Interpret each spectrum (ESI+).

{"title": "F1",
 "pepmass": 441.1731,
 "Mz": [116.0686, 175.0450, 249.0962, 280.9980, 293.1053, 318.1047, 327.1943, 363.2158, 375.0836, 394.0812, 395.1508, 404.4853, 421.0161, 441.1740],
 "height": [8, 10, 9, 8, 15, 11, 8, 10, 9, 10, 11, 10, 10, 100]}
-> No annotation. Retention 2.3 min.

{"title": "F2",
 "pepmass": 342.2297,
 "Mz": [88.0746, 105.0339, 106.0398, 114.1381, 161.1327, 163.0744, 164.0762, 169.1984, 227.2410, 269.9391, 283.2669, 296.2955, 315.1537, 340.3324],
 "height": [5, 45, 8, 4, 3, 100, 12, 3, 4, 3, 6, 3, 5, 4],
 "annotation": ["C4H10NO+", "C7H5O+", "", "", "", "C10H11O2+", "", "", "", "", "", "", "", ""]}
-> Best ion formula, uncertain: C18H32NO5+. (p = 0.83). Retention 6.0 min.

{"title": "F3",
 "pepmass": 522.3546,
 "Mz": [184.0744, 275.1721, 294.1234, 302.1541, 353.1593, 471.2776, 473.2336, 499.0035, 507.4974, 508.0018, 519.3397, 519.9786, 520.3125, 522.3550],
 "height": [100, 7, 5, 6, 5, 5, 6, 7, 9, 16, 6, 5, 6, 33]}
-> Best ion formula, uncertain: C26H53NO7P+. Likely class: Glycerophospholipids. (p = 0.61). Retention 6.0 min.

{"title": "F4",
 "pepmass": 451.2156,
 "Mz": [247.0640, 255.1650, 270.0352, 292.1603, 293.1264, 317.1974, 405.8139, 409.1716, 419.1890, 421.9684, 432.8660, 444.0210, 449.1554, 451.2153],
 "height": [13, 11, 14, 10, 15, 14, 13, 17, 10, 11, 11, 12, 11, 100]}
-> Losses from the precursor: CH4O to 419.1890, C3H6 to 409.1716. Retention 2.4 min.

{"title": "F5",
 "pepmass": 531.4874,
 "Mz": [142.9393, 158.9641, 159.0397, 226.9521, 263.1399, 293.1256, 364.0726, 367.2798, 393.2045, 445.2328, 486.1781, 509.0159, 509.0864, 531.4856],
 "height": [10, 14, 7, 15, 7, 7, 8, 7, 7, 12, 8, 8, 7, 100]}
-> The ion is C32H64N2NaO2+. Another ion of the same compound would help confirm this. Retention 9.8 min.

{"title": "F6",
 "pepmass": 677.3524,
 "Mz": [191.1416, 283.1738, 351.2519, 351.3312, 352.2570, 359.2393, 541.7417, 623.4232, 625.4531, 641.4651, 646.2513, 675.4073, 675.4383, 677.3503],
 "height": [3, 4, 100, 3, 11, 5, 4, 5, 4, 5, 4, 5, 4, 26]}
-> Formula candidates: C36H53O12+, score 0.19. Retention 6.8 min.

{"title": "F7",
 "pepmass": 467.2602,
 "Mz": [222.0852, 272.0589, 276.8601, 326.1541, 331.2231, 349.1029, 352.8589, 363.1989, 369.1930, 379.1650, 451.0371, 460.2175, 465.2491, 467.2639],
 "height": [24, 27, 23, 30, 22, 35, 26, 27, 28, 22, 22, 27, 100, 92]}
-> Not annotated. Retention 4.1 min.

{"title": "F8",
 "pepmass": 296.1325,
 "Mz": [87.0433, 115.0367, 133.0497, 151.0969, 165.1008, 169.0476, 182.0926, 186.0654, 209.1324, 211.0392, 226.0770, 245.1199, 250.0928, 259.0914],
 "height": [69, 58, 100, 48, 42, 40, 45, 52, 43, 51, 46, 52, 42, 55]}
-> Losses from the precursor: C2H6O to 250.0928. Low-mass fragments fit 87.0433 C4H7O2+. Retention 2.5 min.

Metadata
Sample origin: Homo sapiens
MS platform: maXis
Sample metadata: clinical group: healthy; method: C18 reverse phase, ESI positive, maXis; material: facial skin swab; extract: ethanol-water 1:1
Data set: Shiseido skin samples
Accession: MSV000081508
